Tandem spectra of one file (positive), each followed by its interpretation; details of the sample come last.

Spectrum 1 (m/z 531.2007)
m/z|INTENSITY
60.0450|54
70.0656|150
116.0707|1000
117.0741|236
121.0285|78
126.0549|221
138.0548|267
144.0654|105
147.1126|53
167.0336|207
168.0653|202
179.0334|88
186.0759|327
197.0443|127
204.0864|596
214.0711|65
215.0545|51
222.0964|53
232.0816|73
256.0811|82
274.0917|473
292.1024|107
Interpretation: Fragments with one fitting formula: 168.0653 C8H10NO3+, 147.1126 C6H15N2O2+, 144.0654 C6H10NO3+, 138.0548 C7H8NO2+, 126.0549 C6H8NO2+, 116.0707 C5H10NO2+. No formula scored well. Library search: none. Eluted at 1.6 min.

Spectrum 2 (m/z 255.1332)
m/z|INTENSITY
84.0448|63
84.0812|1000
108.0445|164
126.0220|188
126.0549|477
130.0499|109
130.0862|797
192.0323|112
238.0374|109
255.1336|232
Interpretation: Likely formula C12H18N2O4 ([M+H]+, ion C12H19N2O4+). Estimated probability 0.72. Eluted at 1.6 min.
Peak formulas, by exact mass: 84.0448: C4H6NO+; 84.0812: C5H10N+; 108.0445: C6H6NO+; 126.0549: C6H8NO2+; 130.0499: C5H8NO3+; 130.0862: C6H12NO2+; 255.1336: C12H19N2O4+ precursor
Possible structures (probability): 12% NC(CCCC[n+]1cc(O)cc(CO)c1)C(=O)O as [M]+; 10% Pyridosine, Cc1cc(=O)c(O)cn1CCCCC(N)C(=O)O as [M+H]+; 4% Cc1c(O)c(=O)ccn1CCCCC(N)C(=O)O as [M+H]+; 74% none of these

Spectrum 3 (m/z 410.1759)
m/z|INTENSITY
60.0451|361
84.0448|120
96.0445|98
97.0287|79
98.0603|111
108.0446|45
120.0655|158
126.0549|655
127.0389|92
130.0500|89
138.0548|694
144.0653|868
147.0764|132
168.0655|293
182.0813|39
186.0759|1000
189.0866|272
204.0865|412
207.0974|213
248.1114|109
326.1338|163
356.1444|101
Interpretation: Likely formula C15H27N3O10 ([M+H]+, ion C15H28N3O10+). Estimated probability 0.78. Eluted at 1.6 min.
Peak formulas, by exact mass: 60.0451: C2H6NO+; 84.0448: C4H6NO+; 96.0445: C5H6NO+; 97.0287: C5H5O2+; 98.0603: C5H8NO+; 108.0446: C6H6NO+; 120.0655: C4H10NO3+; 126.0549: C6H8NO2+; 127.0389: C6H7O3+; 130.0500: C5H8NO3+; 138.0548: C7H8NO2+; 144.0653: C6H10NO3+; 147.0764: C5H11N2O3+; 168.0655: C8H10NO3+; 186.0759: C8H12NO4+; 189.0866: C7H13N2O4+; 204.0865: C8H14NO5+; 207.0974: C7H15N2O5+; 326.1338: C14H20N3O6+; 356.1444: C15H22N3O7+
Possible structures for C15H27N3O10 [M+H]+ (probability): 8% CC(=O)NC1C(OC(=O)C(N)COC(=O)C(N)C(C)O)OC(CO)C(O)C1O; 5% CC(=O)NC1C(OC(C)C(NC(=O)C(N)CO)C(=O)O)OC(CO)C(O)C1O (in silico); 4% CC(=O)NC1C(OC(C)C(N)C(=O)NC(CO)C(=O)O)OC(CO)C(O)C1O (in silico); 3% CC(=O)NC1C(OCC(N)C(=O)NC(C(=O)O)C(C)O)OC(CO)C(O)C1O (in silico); 3% CC(=O)NC1C(OCC(NC(=O)C(N)C(C)O)C(=O)O)OC(CO)C(O)C1O (in silico); 77% none of these

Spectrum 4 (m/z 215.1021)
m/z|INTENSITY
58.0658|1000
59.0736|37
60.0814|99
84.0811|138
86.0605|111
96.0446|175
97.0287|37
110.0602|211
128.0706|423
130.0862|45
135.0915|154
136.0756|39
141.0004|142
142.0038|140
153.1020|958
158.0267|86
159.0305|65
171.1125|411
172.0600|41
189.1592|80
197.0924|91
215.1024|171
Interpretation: Best ion formula, uncertain: C9H15N2O4+. Estimated probability 0.73. Eluted at 1.5 min.
Peak formulas, by exact mass: 58.0658: C3H8N+; 60.0814: C3H10N+; 84.0811: C5H10N+; 86.0605: C4H8NO+; 96.0446: C5H6NO+; 110.0602: C6H8NO+; 128.0706: C6H10NO2+; 130.0862: C6H12NO2+; 135.0915: C8H11N2+; 153.1020: C8H13N2O+; 171.1125: C8H15N2O2+; 172.0600: C7H10NO4+; 197.0924: C9H13N2O3+; 215.1024: C9H15N2O4+ precursor

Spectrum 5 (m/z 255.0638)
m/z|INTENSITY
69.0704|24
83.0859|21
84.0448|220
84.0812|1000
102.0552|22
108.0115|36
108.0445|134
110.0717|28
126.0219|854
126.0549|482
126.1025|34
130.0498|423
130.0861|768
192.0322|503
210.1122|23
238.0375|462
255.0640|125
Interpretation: [M+H]+ of C7H14N2O6S, probably Glutaurine, NC(CCC(=O)NCCS(=O)(=O)O)C(=O)O. Estimated probability 0.83. Eluted at 1.5 min.
Peak formulas, by exact mass: 84.0448: C4H6NO+; 84.0812: C5H10N+; 108.0445: C6H6NO+; 126.0219: C2H8NO3S+; 126.0549: C6H8NO2+; 130.0498: C5H8NO3+ (piece *C(=O)CCC(N)C(=O)O); 130.0861: C6H12NO2+; 192.0322: C6H10NO4S+; 238.0375: C7H12NO6S+; 255.0640: C7H15N2O6S+ precursor
Possible structures for C7H14N2O6S [M+H]+ (probability): 83% Glutaurine, NC(CCC(=O)NCCS(=O)(=O)O)C(=O)O; 17% none of these

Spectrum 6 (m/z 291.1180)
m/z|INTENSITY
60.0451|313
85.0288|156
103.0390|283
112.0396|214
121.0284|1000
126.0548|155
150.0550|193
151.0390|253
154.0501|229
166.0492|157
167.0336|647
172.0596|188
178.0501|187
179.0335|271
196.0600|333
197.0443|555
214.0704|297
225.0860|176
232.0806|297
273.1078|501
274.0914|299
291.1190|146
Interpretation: Likely formula C11H18N2O7 ([M+H]+, ion C11H19N2O7+). Estimated probability 0.82. Eluted at 1.6 min.
Peak formulas, by exact mass: 60.0451: C2H6NO+; 85.0288: C4H5O2+; 103.0390: C4H7O3+; 112.0396: C5H6NO2+; 121.0284: C7H5O2+; 126.0548: C6H8NO2+; 150.0550: C8H8NO2+; 151.0390: C8H7O3+; 154.0501: C7H8NO3+; 166.0492: C8H8NO3+; 167.0336: C8H7O4+; 172.0596: C7H10NO4+; 178.0501: C9H8NO3+; 179.0335: C9H7O4+; 196.0600: C9H10NO4+; 197.0443: C9H9O5+; 214.0704: C9H12NO5+; 225.0860: C10H13N2O4+; 232.0806: C9H14NO6+; 273.1078: C11H17N2O6+; 274.0914: C11H16NO7+; 291.1190: C11H19N2O7+ precursor
Possible structures (probability): 18% CC(=O)NC1C(N)C=C(C(=O)O)OC1C(O)C(O)CO as [M+H]+; 17% CC(=O)NC1C(O)CC(N)(C(=O)O)OC1C(O)C(O)CO as [M+H-H2O]+; 9% CC(=O)NC1C(N)CC(O)(C(=O)O)OC1C(O)C(O)CO as [M+H-H2O]+; 5% CC(=O)NC1C(O)CC(O)(C(=O)O)OC1C(O)C(N)CO as [M+H-H2O]+; 5% 9-amino-2-deoxy-2,3-dehydro-n-acetyl-neuraminic acid, CC(=O)NC1C(O)C=C(C(=O)O)OC1C(O)C(O)CN as [M+H]+; 46% none of these

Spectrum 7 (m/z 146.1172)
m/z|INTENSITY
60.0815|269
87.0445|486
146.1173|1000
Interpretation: The ion is C7H16NO2+. Estimated probability 1.00. Eluted at 1.6 min.
Peak formulas, by exact mass: 60.0815: C3H10N+; 87.0445: C4H7O2+; 146.1173: C7H16NO2+ precursor
Possible structures for C7H16NO2 [M]+ (probability): 41% Deoxycarnitine, C[N+](C)(C)CCCC(=O)O; 32% Acetylcholine, CC(=O)OCC[N+](C)(C)C; 27% none of these

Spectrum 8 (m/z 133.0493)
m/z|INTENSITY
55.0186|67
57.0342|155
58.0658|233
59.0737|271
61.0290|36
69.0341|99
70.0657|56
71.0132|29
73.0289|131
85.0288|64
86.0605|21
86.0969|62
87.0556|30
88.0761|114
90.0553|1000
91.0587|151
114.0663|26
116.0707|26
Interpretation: The ion is C5H9O4+. Eluted at 1.6 min.

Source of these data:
Sample origin: Mus musculus
Study design: Study of the effect of hyperoside (hyperin) on lipid metabolism in high-fat diet fed mice, using a multi-omics strategy including metabolomics, transcriptomics and gut flora analysis.
Treatment: high-fat diet
Project: The effect of Hyperoside in High-fat Fed mus on Metabolism
Tags: hyperin, intestinal flora, transcriptomics, metabolomics
Accession: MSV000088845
